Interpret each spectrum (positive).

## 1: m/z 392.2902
57.0704 5 C4H9+
71.0858 7 C5H11+
90.0551 22 C3H8NO2+
114.0662 4
132.0768 100 C4H10N3O2+
149.0234 47 C8H5O3+
150.0266 6
167.0336 4
392.2905 24 precursor
Assignment: Ion formula probably C22H38N3O3+. Likely class: Carboxylic acids and derivatives. Estimated probability 0.65. Elutes at 6.0 min.

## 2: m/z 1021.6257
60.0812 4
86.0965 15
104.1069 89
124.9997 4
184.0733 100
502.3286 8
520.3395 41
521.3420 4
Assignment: Fragments with one fitting formula: 104.1069 C5H14NO+, 86.0965 C5H12N+. Possible markers: 104.1069 (choline). Formula: undetermined. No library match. Elutes at 6.0 min.

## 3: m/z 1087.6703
60.0812 5 C3H10N+
86.0964 20 C5H12N+
104.1069 100 C5H14NO+
105.1101 2
124.9997 6 C2H6O4P+
184.0732 95 C5H15NO4P+
502.3286 2
520.3393 11
544.3389 3
568.3395 8
Assignment: Ion formula probably C56H101N2O14P2+. Estimated probability 0.59. Elutes at 6.1 min.

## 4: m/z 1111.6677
60.0812 5 C3H10N+
86.0965 20 C5H12N+
104.1069 100 C5H14NO+
105.1102 4
124.9998 6 C2H6O4P+
184.0733 86 C5H15NO4P+
185.0768 2
544.3396 10
568.3397 9
Assignment: Tentatively the lipid LPC 21:5 (C29H50NO7P, [2M+H]+). This ion alone may not settle the call. Estimated probability 0.76. Elutes at 6.1 min.

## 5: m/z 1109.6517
86.0965 17 C5H12N+
104.1069 100 C5H14NO+
146.9817 12 C2H5NaO4P+
483.2485 7
507.2482 10
531.2473 7
542.3218 6
566.3219 6
590.3212 3
Assignment: Ion formula probably C56H100N2NaO14P2+. Estimated probability 0.64. Elutes at 6.1 min.

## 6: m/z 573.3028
57.0340 2
57.0703 14 C4H9+
67.0546 3
69.0702 3
71.0858 11 C5H11+
81.0700 6 C6H9+
83.0856 5 C6H11+
85.1013 8 C6H13+
95.0856 10 C7H11+
97.1012 3
98.9842 11 H4O4P+
104.1069 4
109.0283 2
109.1012 5 C8H13+
123.1169 3
155.0104 25 C3H8O5P+
184.0735 3
239.2371 3
313.2731 100 C19H37O3+
314.2765 10
393.2403 3
Assignment: Likely the lipid LPI 16:0 (C25H49O12P, [M+H]+). Estimated probability 0.78. Elutes at 6.1 min.

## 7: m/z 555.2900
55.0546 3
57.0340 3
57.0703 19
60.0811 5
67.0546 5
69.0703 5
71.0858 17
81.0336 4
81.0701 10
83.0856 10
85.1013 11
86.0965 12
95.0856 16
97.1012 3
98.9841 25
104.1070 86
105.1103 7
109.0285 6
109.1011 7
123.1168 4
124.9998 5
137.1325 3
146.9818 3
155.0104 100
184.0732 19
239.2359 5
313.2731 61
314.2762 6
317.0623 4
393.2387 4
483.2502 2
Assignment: Fragments with one fitting formula: 109.1011 C8H13+, 109.0285 C6H5O2+, 104.1070 C5H14NO+, 95.0856 C7H11+, 86.0965 C5H12N+, 85.1013 C6H13+, 83.0856 C6H11+, 81.0701 C6H9+, 71.0858 C5H11+, 67.0546 C5H7+, 57.0703 C4H9+. Possible markers: 104.1070 (choline). Formula: undetermined. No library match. Elutes at 6.1 min.

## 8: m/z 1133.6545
70.0654 18 C4H8N+
72.0810 12 C4H10N+
84.0445 17 C4H6NO+
84.0809 17 C5H10N+
86.0964 36 C5H12N+
101.0711 4
104.1069 100 C5H14NO+
105.1102 4
110.0710 4
120.0806 9 C8H10N+
129.1021 13 C6H13N2O+
142.9716 3
146.9822 18 C2H5NaO4P+
184.0736 12
195.1384 2
313.2720 3
433.7113 3
453.7493 3
465.7347 3
531.2479 4
536.8000 3
566.3195 3
674.0396 3
737.7860 3
Assignment: Tentatively the lipid LPC 21:5 (C29H50NO7P, [2M+Na]+). This ion alone may not settle the call. Estimated probability 0.68. Elutes at 6.1 min.

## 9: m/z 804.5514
57.0704 6 C4H9+
67.0546 5 C5H7+
71.0731 4
71.0858 6 C5H11+
81.0700 6 C6H9+
85.1013 5 C6H13+
86.0965 65 C5H12N+
91.0543 5 C7H7+
93.0696 2
95.0855 6 C7H11+
104.1069 44 C5H14NO+
105.0698 2
109.1014 5 C8H13+
119.0856 5 C9H11+
125.0001 5
146.9817 100 C2H5NaO4P+
184.0733 68
313.2727 13 C19H37O3+
459.2478 10 C21H41NaO7P+
518.3207 7 C24H50NNaO7P+
621.4850 25
622.4875 5
745.4773 8 C41H71NaO8P+ (loss of C3H9N)
804.5475 4 precursor
Assignment: C44H80NNaO8P+; most likely C44H80NO8P as [M+Na]+. No structure assigned. Likely class: Glycerophospholipids. Estimated probability 0.74. Elutes at 6.1 min.

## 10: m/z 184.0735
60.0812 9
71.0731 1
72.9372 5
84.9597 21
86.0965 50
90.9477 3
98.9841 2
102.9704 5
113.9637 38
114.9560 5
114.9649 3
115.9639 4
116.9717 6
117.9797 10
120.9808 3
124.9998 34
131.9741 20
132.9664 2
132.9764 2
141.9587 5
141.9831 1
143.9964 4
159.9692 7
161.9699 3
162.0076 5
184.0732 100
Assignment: Likely Phosphocholine, C[N+](C)(C)CCOP(=O)([O-])O (C5H15NO4P, [M]+). Elutes at 6.1 min.

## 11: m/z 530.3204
72.0810 17 C4H10N+
81.0700 2
86.0965 16 C5H12N+
104.1070 100 C5H14NO+
105.1105 3
146.9818 20 C2H5NaO4P+
184.0733 3
325.2745 6 C20H37O3+
471.2481 36 C22H41NaO7P+ (loss of C3H9N)
472.2506 4
530.3218 9 precursor
Assignment: Tentatively the lipid LPC 17:1 (C25H50NO7P, [M+Na]+). Estimated probability 0.66. Elutes at 6.1 min.

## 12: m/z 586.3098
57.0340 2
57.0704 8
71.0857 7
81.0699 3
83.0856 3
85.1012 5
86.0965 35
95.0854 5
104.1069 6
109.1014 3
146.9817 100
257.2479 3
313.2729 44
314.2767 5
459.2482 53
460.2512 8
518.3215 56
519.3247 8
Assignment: Fragments with one fitting formula: 104.1069 C5H14NO+, 95.0854 C7H11+, 86.0965 C5H12N+, 85.1012 C6H13+, 71.0857 C5H11+, 57.0704 C4H9+. Possible markers: 86.0965 (leucine or isoleucine immonium). Formula: undetermined. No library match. Elutes at 6.2 min.

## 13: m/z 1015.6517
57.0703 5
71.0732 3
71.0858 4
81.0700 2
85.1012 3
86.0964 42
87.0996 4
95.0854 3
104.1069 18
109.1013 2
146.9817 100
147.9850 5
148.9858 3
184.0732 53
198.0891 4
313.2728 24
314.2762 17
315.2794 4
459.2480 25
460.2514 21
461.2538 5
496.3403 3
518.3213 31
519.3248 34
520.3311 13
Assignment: Fragments with one fitting formula: 104.1069 C5H14NO+, 86.0964 C5H12N+. Possible markers: 104.1069 (choline). Formula: undetermined. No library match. Elutes at 6.2 min.

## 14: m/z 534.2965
71.0733 7
86.0965 100 C5H12N+
104.1070 87 C5H14NO+
118.1227 3
146.9817 5
162.9557 88 C2H5KO4P+
184.0736 6
198.0885 5
313.2735 10 C19H37O3+
431.2537 2
475.2209 61 C21H41KO7P+ (loss of C3H9N)
475.2809 38
476.2259 5
476.2853 4
485.3043 7
534.2912 30 precursor
Assignment: Tentatively the lipid LPC 16:0 (C24H50NO7P, [M+K]+). Estimated probability 0.64. Elutes at 6.2 min.

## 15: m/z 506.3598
60.0812 4 C3H10N+
86.0965 10 C5H12N+
104.1069 100 C5H14NO+
105.1102 2
124.9998 6 C2H6O4P+
184.0733 14 C5H15NO4P+
506.3604 11 precursor
Assignment: Likely the lipid LPC O-18:2 (C26H52NO6P, [M+H]+). Estimated probability 0.78. Elutes at 6.2 min.
